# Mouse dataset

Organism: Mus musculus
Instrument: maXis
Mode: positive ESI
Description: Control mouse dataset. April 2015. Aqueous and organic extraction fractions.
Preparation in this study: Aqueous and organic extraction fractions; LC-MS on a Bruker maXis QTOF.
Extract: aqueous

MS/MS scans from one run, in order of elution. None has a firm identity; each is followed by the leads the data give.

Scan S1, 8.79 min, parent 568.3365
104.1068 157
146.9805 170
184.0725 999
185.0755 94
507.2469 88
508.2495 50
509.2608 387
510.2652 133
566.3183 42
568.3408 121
Tentative composition C28H52NNaO7P+. Likely class: Glycerophospholipids.
Peaks: 104.1068 C5H14NO+; 146.9805 C2H5NaO4P+; 509.2608 C25H43NaO7P+ (loss of C3H9N); 568.3408 C28H52NNaO7P+ precursor

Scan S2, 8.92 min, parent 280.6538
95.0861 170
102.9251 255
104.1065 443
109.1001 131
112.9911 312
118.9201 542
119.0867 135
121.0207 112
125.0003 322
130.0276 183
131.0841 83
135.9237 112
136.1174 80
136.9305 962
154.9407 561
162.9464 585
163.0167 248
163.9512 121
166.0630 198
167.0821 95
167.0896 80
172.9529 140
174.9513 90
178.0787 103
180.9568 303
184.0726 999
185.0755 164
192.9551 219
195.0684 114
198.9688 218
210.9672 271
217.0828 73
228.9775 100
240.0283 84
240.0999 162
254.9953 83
Reads as inorganic or metal-containing ion.

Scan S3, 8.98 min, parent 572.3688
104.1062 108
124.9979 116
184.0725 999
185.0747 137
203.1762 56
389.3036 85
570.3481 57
Ion C30H55NO7P+, likely [M+H]+ of C30H54NO7P; structure open. Likely class: Glycerophospholipids.
Peaks: 104.1062 C5H14NO+; 184.0725 C5H15NO4P+; 389.3036 C25H41O3+

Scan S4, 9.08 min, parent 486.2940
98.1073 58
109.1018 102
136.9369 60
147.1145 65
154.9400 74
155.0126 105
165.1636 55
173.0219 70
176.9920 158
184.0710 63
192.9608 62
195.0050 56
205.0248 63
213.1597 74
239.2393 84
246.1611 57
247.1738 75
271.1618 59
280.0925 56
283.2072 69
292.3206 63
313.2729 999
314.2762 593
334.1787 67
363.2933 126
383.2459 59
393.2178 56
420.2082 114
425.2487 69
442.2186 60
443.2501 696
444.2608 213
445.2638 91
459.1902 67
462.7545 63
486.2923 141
Tentative composition C23H46NNaO6P+. Likely class: Glycerophospholipids.
Peaks: 109.1018 C8H13+; 165.1636 C12H21+; 176.9920 C3H7NaO5P+; 313.2729 C19H37O3+; 334.1787 C15H29NO5P+; 443.2501 C21H41NaO6P+ (loss of C2H5N); 486.2923 C23H46NNaO6P+ precursor

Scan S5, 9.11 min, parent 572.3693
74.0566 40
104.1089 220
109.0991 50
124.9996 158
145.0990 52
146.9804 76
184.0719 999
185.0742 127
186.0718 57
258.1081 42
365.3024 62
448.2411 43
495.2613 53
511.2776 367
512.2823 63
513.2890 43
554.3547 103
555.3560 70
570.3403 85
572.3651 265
Ion C30H55NO7P+, likely [M+H]+ of C30H54NO7P; structure open. Likely class: Glycerophospholipids.
Peaks: 124.9996 C2H6O4P+; 184.0719 C5H15NO4P+; 258.1081 C8H21NO6P+; 365.3024 C23H41O3+; 572.3651 C30H55NO7P+ precursor

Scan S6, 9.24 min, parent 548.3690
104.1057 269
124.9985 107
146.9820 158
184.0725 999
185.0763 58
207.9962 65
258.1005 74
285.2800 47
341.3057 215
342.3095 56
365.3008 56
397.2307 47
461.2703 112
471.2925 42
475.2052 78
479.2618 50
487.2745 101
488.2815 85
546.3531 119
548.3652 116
Likely the lipid LPC 20:2 (C28H54NO7P, [M+H]+).
Peaks: 104.1057 C5H14NO+; 124.9985 C2H6O4P+; 184.0725 C5H15NO4P+; 285.2800 C18H37O2+; 341.3057 C21H41O3+; 548.3652 C28H55NO7P+ precursor

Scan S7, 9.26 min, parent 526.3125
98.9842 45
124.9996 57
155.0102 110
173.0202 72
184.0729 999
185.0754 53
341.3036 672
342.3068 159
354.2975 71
Tentatively the lipid LPS 18:0 (C24H48NO9P, [M+H]+).
Peaks: 98.9842 H4O4P+; 124.9996 C2H6O4P+; 155.0102 C3H8O5P+; 173.0202 C3H10O6P+; 184.0729 C5H15NO4P+; 341.3036 C21H41O3+; 354.2975 C21H40NO3+

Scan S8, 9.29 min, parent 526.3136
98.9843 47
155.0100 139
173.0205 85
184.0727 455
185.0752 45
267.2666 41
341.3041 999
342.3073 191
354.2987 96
Tentatively the lipid LPS 18:0 (C24H48NO9P, [M+H]+).
Peaks: 98.9843 H4O4P+; 155.0100 C3H8O5P+; 173.0205 C3H10O6P+; 184.0727 C5H15NO4P+; 267.2666 C18H35O+; 341.3041 C21H41O3+; 354.2987 C21H40NO3+

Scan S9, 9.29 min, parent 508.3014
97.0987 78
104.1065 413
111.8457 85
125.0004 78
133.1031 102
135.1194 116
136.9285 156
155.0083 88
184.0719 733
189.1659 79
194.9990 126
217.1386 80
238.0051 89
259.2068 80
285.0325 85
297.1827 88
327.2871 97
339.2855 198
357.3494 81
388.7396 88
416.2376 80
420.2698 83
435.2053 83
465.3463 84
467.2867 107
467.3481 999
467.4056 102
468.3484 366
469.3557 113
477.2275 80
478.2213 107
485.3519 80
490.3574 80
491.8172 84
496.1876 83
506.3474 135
Tentative composition C24H47NO8P+. Some main peaks are unassigned, so the spectrum may be mixed.

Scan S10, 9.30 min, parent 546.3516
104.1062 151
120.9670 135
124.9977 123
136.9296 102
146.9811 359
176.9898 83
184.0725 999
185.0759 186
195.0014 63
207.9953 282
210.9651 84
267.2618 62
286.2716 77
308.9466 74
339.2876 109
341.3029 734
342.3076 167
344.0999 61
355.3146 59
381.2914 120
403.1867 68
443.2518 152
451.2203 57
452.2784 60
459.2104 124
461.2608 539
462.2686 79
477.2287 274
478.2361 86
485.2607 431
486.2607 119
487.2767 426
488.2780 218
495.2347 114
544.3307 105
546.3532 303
Tentative composition C26H54NNaO7P+. Likely class: Glycerophospholipids.
Peaks: 104.1062 C5H14NO+; 120.9670 C2H2O4P+; 146.9811 C2H5NaO4P+; 195.0014 C3H9NaO6P+; 286.2716 C17H36NO2+; 341.3029 C21H41O3+; 403.1867 C17H33NaO7P+; 443.2518 C21H41NaO6P+; 452.2784 C21H43NO7P+ (loss of C5H11Na); 461.2608 C21H43NaO7P+ (loss of C5H11N); 487.2767 C23H45NaO7P+ (loss of C3H9N); 546.3532 C26H54NNaO7P+ precursor

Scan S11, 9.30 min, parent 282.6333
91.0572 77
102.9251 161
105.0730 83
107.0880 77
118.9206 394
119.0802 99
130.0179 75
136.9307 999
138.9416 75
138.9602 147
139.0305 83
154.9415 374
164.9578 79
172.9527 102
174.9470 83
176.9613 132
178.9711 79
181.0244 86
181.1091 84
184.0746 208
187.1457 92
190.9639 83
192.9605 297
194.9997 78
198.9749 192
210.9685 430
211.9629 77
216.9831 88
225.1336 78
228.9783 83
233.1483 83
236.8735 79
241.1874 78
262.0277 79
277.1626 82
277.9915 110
Reads as inorganic or metal-containing ion. A better scan would help confirm this.

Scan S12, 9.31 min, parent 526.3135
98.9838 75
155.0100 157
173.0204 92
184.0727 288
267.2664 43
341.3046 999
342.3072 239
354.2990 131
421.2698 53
Tentatively the lipid LPS 18:0 (C24H48NO9P, [M+H]+).
Peaks: 98.9838 H4O4P+; 155.0100 C3H8O5P+; 173.0204 C3H10O6P+; 184.0727 C5H15NO4P+; 267.2664 C18H35O+; 341.3046 C21H41O3+; 354.2990 C21H40NO3+; 421.2698 C21H42O6P+

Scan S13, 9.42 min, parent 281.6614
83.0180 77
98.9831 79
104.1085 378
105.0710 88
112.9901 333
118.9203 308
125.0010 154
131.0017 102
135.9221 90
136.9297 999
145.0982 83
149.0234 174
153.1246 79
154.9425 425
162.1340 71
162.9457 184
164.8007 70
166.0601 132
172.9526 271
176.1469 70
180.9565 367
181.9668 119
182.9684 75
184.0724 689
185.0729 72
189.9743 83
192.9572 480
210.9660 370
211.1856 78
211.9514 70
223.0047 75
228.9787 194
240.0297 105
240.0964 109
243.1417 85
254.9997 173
Reads as inorganic or metal-containing ion.

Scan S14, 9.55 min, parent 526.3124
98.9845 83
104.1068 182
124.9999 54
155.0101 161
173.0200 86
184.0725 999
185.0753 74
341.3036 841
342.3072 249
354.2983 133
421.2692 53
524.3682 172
Tentatively the lipid LPS 18:0 (C24H48NO9P, [M+H]+).
Peaks: 98.9845 H4O4P+; 104.1068 C5H14NO+; 124.9999 C2H6O4P+; 155.0101 C3H8O5P+; 173.0200 C3H10O6P+; 184.0725 C5H15NO4P+; 341.3036 C21H41O3+; 354.2983 C21H40NO3+; 421.2692 C21H42O6P+

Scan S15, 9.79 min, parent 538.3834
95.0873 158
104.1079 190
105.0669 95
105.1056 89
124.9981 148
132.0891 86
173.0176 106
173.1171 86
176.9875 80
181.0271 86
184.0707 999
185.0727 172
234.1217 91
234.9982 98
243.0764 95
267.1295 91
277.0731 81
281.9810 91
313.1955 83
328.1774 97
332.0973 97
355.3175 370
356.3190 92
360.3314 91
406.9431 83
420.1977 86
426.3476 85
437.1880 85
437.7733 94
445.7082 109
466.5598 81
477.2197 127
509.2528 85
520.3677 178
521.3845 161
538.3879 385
Composition C27H57NO7P+; not identified further.

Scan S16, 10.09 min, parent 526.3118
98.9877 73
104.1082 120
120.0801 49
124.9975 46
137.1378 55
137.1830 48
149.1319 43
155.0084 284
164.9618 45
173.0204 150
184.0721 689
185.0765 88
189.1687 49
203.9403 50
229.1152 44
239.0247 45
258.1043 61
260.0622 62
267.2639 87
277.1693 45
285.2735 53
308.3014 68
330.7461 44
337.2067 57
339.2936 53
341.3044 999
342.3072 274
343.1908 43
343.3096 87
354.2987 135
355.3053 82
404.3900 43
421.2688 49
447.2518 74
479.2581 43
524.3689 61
Tentatively the lipid LPS 18:0 (C24H48NO9P, [M+H]+).
Peaks: 120.0801 C8H10N+; 149.1319 C11H17+; 173.0204 C3H10O6P+; 184.0721 C5H15NO4P+; 341.3044 C21H41O3+; 354.2987 C21H40NO3+; 421.2688 C21H42O6P+; 447.2518 C22H40O7P+ (loss of C2H9NO2)
